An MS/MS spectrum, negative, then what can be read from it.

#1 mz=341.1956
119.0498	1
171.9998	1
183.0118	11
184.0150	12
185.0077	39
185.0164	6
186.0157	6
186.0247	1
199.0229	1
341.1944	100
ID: Best ion formula, uncertain: C16H28F3O4-. This ion alone may not settle the call. Retention 0.9 min. CE 35.

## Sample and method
Species: Vibrio cholerae
Acquired on: Thermo Fusion Orbitrap
Study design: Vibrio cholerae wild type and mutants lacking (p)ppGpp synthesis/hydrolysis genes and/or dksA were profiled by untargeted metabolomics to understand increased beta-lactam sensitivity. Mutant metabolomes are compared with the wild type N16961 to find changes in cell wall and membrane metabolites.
Material: bacterial cells
Genotype: wild type
Method: hilic neg
Strain: N16961 background
This injection: sample source: Bacterial origin
Study: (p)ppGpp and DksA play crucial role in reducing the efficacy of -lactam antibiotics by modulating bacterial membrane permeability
